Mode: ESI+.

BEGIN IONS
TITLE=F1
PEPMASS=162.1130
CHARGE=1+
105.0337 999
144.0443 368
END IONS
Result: Best ion formula, uncertain: C7H16NO3+. This scan alone may not settle the call. Eluted at 10.4 min.

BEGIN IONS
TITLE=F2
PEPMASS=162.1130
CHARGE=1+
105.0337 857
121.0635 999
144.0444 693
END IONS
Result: Best ion formula, uncertain: C7H16NO3+. This scan alone may not settle the call. Eluted at 10.4 min.

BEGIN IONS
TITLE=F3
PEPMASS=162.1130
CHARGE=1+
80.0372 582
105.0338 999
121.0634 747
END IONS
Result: Best ion formula, uncertain: C7H16NO3+. This scan alone may not settle the call. Eluted at 10.6 min.

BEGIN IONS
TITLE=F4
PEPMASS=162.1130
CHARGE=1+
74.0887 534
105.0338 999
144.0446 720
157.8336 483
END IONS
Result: Ion formula C7H16NO3+; adduct and structure open. Eluted at 10.3 min.

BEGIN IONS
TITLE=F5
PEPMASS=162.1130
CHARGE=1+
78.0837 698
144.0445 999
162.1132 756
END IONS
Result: Best ion formula, uncertain: C7H16NO3+. This scan alone may not settle the call. Eluted at 10.4 min.

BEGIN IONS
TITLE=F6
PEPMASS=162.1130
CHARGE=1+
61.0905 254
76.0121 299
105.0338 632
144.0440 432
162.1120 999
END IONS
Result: Best ion formula, uncertain: C7H16NO3+. Eluted at 10.4 min.

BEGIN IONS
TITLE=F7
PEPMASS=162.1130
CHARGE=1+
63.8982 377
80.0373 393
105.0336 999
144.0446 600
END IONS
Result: Best ion formula, uncertain: C7H16NO3+. Eluted at 10.4 min.

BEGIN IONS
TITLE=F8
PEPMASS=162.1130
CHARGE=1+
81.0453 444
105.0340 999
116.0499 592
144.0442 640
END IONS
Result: Best ion formula, uncertain: C7H16NO3+. This scan alone may not settle the call. Eluted at 10.5 min.

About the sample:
Acquired on: Q Exactive Plus
Study design: Swab extracts in 50% ethanol were compared with standards, blanks and pooled QC runs.
Sample metadata: run type: standard; treatment: carnitine spot, 10 uM; material: carnitine standard; extract: 50% ethanol; method: positive mode, Q Exactive Plus; dose: 1 uM
Data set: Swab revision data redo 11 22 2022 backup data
